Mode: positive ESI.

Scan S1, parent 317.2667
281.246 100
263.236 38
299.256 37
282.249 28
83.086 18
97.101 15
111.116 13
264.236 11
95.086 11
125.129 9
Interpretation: Tentatively 10,12-dihydroxyoctadecanoic acid, CCCCCCC(O)CC(O)CCCCCCCCC(=O)O or a related isomer (C18H36O4, [M+H]+). Class: Fatty Acyls. Observed at 5.9 min.
Peaks:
m/z 83.086 C6H11+
m/z 95.086 C7H11+
m/z 97.101 C7H13+
m/z 111.116 C8H15+
m/z 263.236 C18H31O+ (loss of 3 H2O)
m/z 281.246 C18H33O2+ (loss of 2 H2O)
m/z 299.256 C18H35O3+ (loss of H2O)
Ranked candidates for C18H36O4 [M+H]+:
9,10-Dihydroxystearic acid, CCCCCCCCC(O)C(O)CCCCCCCC(=O)O 11%
10,13-dihydroxyoctadecanoic acid, CCCCCC(O)CCC(O)CCCCCCCCC(=O)O 8%
8,11-dihydroxyoctadecanoic acid, CCCCCCCC(O)CCC(O)CCCCCCC(=O)O 6%
10,12-dihydroxyoctadecanoic acid, CCCCCCC(O)CC(O)CCCCCCCCC(=O)O 6%
9,12-dihydroxy stearic acid, CCCCCCC(O)CCC(O)CCCCCCCC(=O)O 5%
other 64%

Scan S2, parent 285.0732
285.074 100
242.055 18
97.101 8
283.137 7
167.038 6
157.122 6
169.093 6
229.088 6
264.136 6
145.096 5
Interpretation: The ion is C16H13O5+. This scan alone may not settle the call. Observed at 5.7 min.

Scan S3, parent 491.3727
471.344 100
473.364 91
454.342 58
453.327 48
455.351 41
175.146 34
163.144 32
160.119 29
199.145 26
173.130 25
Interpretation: The ion is C30H51O5+. Observed at 5.7 min.

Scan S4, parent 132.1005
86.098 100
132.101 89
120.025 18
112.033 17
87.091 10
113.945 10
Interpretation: Tentative composition C6H14NO2+. Observed at 6.3 min.

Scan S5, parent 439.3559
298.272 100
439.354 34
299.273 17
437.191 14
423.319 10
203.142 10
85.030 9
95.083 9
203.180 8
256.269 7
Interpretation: Tentative composition C30H47O2+. Some main peaks are unassigned, so the spectrum may be mixed. Observed at 6.1 min.

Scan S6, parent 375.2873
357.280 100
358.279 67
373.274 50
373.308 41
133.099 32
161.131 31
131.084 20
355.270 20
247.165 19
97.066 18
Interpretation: Small ions: 161.131 C12H17+. No confident formula. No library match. Observed at 5.8 min.

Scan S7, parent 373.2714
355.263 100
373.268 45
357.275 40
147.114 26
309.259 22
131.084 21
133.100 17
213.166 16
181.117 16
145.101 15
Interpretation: Tentative composition C24H37O3+. Observed at 6.3 min.

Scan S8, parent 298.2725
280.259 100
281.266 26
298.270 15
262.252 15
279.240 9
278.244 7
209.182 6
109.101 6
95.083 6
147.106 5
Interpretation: The ion is C18H36NO2+. This scan alone may not settle the call. Observed at 6.3 min.
Peaks:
m/z 109.101 C8H13+
m/z 262.252 C18H32N+ (loss of 2 H2O)
m/z 280.259 C18H34NO+ (loss of H2O)
m/z 298.270 precursor

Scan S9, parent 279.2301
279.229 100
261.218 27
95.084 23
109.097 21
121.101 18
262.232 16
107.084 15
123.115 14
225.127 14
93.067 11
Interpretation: The ion is C18H31O2+. Observed at 6.2 min.

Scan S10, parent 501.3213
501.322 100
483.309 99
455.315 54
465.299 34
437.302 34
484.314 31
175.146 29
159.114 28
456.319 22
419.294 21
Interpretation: Precursor loses H2O to 483.309, 2 H2O to 465.299, CH2O2 to 455.315, CH2O2 + H2O to 437.302. No confident formula. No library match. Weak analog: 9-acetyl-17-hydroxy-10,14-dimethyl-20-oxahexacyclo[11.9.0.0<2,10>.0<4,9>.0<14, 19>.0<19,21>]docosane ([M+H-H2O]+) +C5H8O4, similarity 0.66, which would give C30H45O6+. Observed at 6.2 min.

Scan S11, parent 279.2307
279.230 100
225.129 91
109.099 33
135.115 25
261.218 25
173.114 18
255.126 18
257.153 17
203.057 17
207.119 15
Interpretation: The ion is C18H31O2+. Some main peaks are unassigned, so the spectrum may be mixed. Observed at 6.2 min.

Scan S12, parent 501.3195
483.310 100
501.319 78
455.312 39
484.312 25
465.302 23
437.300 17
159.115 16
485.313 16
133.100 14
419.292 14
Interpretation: The ion is C30H45O6+. Observed at 6.2 min.

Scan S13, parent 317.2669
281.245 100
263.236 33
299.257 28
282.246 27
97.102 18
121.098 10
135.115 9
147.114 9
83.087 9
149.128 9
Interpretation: The ion is C18H37O4+. This scan alone may not settle the call. Observed at 5.9 min.
Peaks:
m/z 135.115 C10H15+
m/z 263.236 C18H31O+ (loss of 3 H2O)
m/z 281.245 C18H33O2+ (loss of 2 H2O)
m/z 299.257 C18H35O3+ (loss of H2O)
Ranked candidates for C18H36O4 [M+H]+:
9,10-Dihydroxystearic acid, CCCCCCCCC(O)C(O)CCCCCCCC(=O)O 23%
9,12-dihydroxy stearic acid, CCCCCCC(O)CCC(O)CCCCCCCC(=O)O 5%
15,16-Dihydroxyoctadecanoic acid, CCC(O)C(O)CCCCCCCCCCCCCC(=O)O 5%
10,11-dihydroxy stearic acid, CCCCCCCC(O)C(O)CCCCCCCCC(=O)O 5%
4,14-dihydroxy-octadecanoic acid, CCCCC(O)CCCCCCCCCC(O)CCC(=O)O 3%
other 59%

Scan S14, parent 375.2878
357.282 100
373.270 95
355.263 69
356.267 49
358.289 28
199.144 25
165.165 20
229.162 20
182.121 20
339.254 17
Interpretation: Tentative composition C24H39O3+. Observed at 5.9 min.

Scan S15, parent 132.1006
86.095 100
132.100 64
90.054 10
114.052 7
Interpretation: Likely formula C6H13NO2 ([M+H]+, ion C6H14NO2+). Class: Carboxylic acids and derivatives. Observed at 6.0 min.
Peaks:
m/z 86.095 C5H12N+ (loss of CH2O2)
m/z 90.054 C3H8NO2+ (loss of C3H6)
m/z 132.100 precursor
Ranked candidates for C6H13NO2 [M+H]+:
Isoleucine, CCC(C)C(N)C(=O)O 17%
Leucine, CC(C)CC(N)C(=O)O 4%
other 79%

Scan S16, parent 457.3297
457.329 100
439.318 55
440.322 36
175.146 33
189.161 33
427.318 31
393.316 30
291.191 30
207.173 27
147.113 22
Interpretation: Likely formula C29H44O4 ([M+H]+, ion C29H45O4+). Observed at 5.7 min.
Peaks:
m/z 175.146 C13H19+
m/z 189.161 C14H21+
m/z 207.173 C14H23O+
m/z 291.191 C18H27O3+
m/z 427.318 C28H43O3+ (loss of CH2O)
m/z 439.318 C29H43O3+ (loss of H2O)
m/z 440.322 C29H44O3+•
m/z 457.329 precursor
Ranked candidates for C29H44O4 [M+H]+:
30-Norhederagenin, C=C1CCC2(C(=O)O)CCC3(C)C(=CCC4C5(C)CCC(O)C(C)(CO)C5CCC43C)C2C1 22%
other 78%

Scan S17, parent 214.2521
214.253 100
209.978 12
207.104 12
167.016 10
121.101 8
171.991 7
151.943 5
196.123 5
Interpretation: The ion is C14H32N+. Observed at 5.8 min.

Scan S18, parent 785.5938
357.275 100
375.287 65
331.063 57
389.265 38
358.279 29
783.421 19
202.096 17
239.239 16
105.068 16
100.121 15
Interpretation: The ion is C48H81O8+. This scan alone may not settle the call. Observed at 6.0 min.

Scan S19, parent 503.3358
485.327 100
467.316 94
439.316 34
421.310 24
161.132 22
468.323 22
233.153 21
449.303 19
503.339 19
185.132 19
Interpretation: Likely formula C30H46O6 ([M+H]+, ion C30H47O6+). Observed at 5.8 min.

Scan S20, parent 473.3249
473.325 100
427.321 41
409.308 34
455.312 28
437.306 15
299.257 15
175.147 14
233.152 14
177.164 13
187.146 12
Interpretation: Likely formula C29H44O5 ([M+H]+, ion C29H45O5+). Observed at 6.0 min.

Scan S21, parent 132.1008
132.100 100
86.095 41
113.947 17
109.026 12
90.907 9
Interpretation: Likely formula C6H13NO2 ([M+H]+, ion C6H14NO2+). Class: Carboxylic acids and derivatives. Observed at 5.9 min.
Peaks:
m/z 86.095 C5H12N+ (loss of CH2O2)
m/z 132.100 precursor
Ranked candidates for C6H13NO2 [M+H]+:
Isoleucine, CCC(C)C(N)C(=O)O 27%
Leucine, CC(C)CC(N)C(=O)O 4%
other 69%

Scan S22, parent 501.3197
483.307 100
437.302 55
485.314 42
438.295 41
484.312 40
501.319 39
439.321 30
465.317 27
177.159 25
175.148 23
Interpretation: The ion is C30H45O6+. Observed at 6.0 min.

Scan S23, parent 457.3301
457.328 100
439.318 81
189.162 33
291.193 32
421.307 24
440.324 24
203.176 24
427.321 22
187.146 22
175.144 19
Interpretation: Likely formula C29H44O4 ([M+H]+, ion C29H45O4+). Observed at 5.7 min.
Peaks:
m/z 187.146 C14H19+
m/z 189.162 C14H21+
m/z 203.176 C15H23+
m/z 291.193 C18H27O3+
m/z 421.307 C29H41O2+ (loss of 2 H2O)
m/z 439.318 C29H43O3+ (loss of H2O)
m/z 457.328 precursor
Ranked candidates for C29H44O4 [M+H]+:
30-Norhederagenin, C=C1CCC2(C(=O)O)CCC3(C)C(=CCC4C5(C)CCC(O)C(C)(CO)C5CCC43C)C2C1 22%
other 78%

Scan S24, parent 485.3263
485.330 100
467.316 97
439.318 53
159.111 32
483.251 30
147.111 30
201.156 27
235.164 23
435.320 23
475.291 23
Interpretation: Precursor loses H2O to 467.316, CH2O2 to 439.318. Small ions: 147.111 C6H15N2O2+. No confident formula. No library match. Observed at 5.8 min.

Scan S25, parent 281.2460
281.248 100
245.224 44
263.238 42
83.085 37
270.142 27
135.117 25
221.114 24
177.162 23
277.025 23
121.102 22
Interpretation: Precursor loses 2 H2O to 245.224. Small ions: 135.117 C10H15+, 83.085 C6H11+. No confident formula. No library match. Observed at 5.9 min.

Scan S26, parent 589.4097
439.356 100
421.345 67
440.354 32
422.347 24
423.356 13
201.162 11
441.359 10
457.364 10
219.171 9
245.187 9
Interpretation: Likely formula C35H56O7 ([M+H]+, ion C35H57O7+). Observed at 6.0 min.
Peaks:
m/z 201.162 C15H21+
m/z 219.171 C15H23O+
m/z 245.187 C17H25O+
m/z 421.345 C30H45O+
m/z 423.356 C30H47O+
m/z 439.356 C30H47O2+
m/z 457.364 C30H49O3+

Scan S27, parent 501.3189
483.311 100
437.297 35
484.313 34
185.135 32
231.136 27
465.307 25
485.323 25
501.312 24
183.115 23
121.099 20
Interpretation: The ion is C30H45O6+. This scan alone may not settle the call. Observed at 6.2 min.

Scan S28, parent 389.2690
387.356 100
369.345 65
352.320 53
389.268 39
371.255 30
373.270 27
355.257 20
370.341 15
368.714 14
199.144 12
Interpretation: The ion is C24H37O4+. This scan alone may not settle the call. Some main peaks are unassigned, so the spectrum may be mixed. Observed at 6.0 min.

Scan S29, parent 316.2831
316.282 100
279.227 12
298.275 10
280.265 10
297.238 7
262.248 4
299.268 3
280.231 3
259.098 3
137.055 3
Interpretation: The ion is C18H38NO3+. This scan alone may not settle the call. Observed at 6.2 min.

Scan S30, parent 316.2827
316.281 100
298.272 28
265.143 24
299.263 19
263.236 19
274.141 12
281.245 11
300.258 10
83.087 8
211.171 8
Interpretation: Tentative composition C18H38NO3+. Observed at 6.2 min.

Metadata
Organism or sample type: Mus musculus
Acquired on: maXis
Preparation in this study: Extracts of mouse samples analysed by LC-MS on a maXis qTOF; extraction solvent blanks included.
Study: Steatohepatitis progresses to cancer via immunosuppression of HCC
